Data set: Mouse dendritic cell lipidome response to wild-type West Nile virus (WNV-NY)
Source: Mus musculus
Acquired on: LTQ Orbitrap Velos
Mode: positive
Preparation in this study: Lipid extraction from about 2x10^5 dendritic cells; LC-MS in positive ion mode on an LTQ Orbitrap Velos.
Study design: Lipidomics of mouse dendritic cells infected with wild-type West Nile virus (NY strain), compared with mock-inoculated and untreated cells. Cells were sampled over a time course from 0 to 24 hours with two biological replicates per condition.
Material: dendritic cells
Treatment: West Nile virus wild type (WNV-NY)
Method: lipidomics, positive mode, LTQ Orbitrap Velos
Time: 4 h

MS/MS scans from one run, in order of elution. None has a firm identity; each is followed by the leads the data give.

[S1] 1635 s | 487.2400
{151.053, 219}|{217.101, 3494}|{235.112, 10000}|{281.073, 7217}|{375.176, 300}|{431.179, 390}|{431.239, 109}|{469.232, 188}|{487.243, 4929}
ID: Tentative formulas, best first: C33H31N2O2+, score 0.09.

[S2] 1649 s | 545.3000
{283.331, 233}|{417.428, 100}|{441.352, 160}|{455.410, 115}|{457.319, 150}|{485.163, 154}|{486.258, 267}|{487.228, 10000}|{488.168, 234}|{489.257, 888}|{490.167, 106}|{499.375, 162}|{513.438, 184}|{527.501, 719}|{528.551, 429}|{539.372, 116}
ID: Tentative formulas, best first: C27H45O11+, score 0.21.

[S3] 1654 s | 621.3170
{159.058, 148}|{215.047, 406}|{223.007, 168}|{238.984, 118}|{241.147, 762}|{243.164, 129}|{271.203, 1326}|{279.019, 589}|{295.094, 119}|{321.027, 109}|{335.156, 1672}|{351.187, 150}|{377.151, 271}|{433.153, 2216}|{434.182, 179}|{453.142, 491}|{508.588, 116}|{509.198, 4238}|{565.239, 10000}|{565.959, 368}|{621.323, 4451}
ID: Ion formula C33H51O7P2+; adduct and structure open. A better scan would help confirm this. Much of the strong signal is not assigned to this ion.

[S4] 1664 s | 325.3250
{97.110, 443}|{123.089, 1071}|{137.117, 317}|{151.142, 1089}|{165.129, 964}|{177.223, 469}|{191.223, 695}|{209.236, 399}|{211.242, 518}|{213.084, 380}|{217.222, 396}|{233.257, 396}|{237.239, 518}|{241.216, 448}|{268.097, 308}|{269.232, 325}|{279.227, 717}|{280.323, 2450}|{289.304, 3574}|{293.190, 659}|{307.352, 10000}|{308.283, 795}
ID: Ion formula probably C20H41N2O+. A better scan would help confirm this. Much of the strong signal is not assigned to this ion.

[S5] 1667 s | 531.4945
{98.128, 5543}|{165.119, 6045}|{190.991, 5642}|{252.236, 8667} C16H30NO+|{263.238, 6667} C18H31O+|{280.265, 10000} C18H34NO+|{295.306, 5691} C20H39O+|{422.216, 5691}
ID: Ion formula probably C34H63N2O2+. A better scan would help confirm this.

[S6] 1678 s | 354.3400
{111.099, 790}|{125.077, 746}|{139.080, 401}|{179.128, 395}|{193.188, 505}|{197.135, 496}|{207.136, 520}|{211.194, 712}|{221.170, 635}|{225.153, 595}|{227.169, 378}|{235.168, 526}|{239.133, 765}|{241.182, 532}|{253.291, 720} C18H37+|{267.162, 880}|{281.207, 464}|{282.252, 410}|{301.279, 1329}|{319.288, 5488}|{336.288, 2303}|{337.310, 10000} C22H41O2+ (loss of NH3)
ID: Ion formula probably C22H44NO2+.

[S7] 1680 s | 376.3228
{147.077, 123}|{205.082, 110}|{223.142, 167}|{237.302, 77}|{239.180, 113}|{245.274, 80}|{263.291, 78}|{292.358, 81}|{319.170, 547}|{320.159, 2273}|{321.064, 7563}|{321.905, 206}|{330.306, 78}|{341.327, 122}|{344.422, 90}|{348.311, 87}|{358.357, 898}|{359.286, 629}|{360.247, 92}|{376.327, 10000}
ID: Ion formula probably C22H43NNaO2+. This ion alone may not settle the call.

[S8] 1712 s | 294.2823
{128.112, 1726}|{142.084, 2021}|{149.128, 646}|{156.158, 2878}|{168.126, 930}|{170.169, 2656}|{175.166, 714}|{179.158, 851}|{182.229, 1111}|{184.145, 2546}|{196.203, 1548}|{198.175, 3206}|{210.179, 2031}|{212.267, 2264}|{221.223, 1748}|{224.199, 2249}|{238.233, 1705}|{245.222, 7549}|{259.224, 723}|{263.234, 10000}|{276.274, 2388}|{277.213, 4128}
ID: Ion formula probably C19H36NO+. A better scan would help confirm this. Much of the strong signal is not assigned to this ion.
